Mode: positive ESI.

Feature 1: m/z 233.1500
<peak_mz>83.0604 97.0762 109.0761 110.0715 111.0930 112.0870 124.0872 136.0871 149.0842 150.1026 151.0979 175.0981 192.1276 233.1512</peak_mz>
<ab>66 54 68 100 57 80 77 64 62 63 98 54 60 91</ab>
Tentative composition C11H17N6+. This ion alone may not settle the call. Eluted at 349 s.
Peak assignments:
- 83.0604: C4H7N2+
- 97.0762: C5H9N2+
- 109.0761: C6H9N2+
- 110.0715: C5H8N3+
- 112.0870: C5H10N3+
- 124.0872: C6H10N3+
- 136.0871: C7H10N3+ loss of C4H7N3
- 150.1026: C8H12N3+ loss of C3H5N3
- 151.0979: C7H11N4+ loss of C4H6N2
- 175.0981: C9H11N4+ loss of C2H6N2
- 233.1512: C11H17N6+ (precursor)

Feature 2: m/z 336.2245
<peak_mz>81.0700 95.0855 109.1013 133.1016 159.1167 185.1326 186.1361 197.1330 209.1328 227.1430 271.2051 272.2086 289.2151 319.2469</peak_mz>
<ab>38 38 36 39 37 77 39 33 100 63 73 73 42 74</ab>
Neutral losses: CH2O2 + H2O to 272.2086. Low-mass fragments fit 133.1016 C10H13+, 109.1013 C8H13+, 95.0855 C7H11+, 81.0700 C6H9+. Formula: undetermined. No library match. Eluted at 227 s.

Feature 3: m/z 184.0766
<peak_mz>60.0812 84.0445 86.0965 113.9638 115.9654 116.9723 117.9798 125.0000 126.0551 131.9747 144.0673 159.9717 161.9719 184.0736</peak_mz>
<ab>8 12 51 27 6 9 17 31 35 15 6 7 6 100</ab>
Low-mass fragments fit 60.0812 C3H10N+. Formula: undetermined. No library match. Eluted at 310 s.

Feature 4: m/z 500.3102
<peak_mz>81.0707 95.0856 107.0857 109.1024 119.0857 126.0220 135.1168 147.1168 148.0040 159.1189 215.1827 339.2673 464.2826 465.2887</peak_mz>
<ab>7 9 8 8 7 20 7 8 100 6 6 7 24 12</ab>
Low-mass fragments fit 147.1168 C11H15+, 135.1168 C10H15+, 119.0857 C9H11+, 107.0857 C8H11+, 95.0856 C7H11+, 81.0707 C6H9+. Formula: undetermined. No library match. Eluted at 252 s.

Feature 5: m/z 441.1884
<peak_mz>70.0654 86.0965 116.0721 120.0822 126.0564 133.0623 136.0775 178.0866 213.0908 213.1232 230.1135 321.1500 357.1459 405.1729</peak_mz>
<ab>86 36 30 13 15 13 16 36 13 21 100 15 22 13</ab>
Likely formula C20H28N2O9 ([M+H]+, ion C20H29N2O9+). Likely class: Carboxylic acids and derivatives. This scan alone may not settle the call. Eluted at 55 s.
Peak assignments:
- 70.0654: C4H8N+
- 86.0965: C5H12N+
- 178.0866: C10H12NO2+
- 213.0908: C14H13O2+
- 213.1232: C10H17N2O3+
- 357.1459: C19H21N2O5+ loss of CH8O4
Structure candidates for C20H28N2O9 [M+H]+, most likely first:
- NC(Cc1ccc(O)cc1)C(=O)N1CCCC1C(=O)OCC1OC(O)C(O)C(O)C1O (0.10)
- O=C(O)C1CCCN1C(=O)C(Cc1ccc(O)cc1)NCC1(O)OC(CO)C(O)C1O (in silico) (0.05)
- other (0.85)

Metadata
Species: Mus musculus
Acquired on: Q-Exactive
Preparation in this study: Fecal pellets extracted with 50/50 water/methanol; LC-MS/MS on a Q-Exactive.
Genotype: LDLR knockout
Time: collection 10
Setting: On counter
Latitude and longitude as deposited: 32.84 N, 117.26 W
Medium: high-fat diet
Extract: 50/50 water/methanol
Treatment: room air control
Dose: 6 weeks
Cage: 7
Material: feces
Study: Mouse Fecal Metabolites
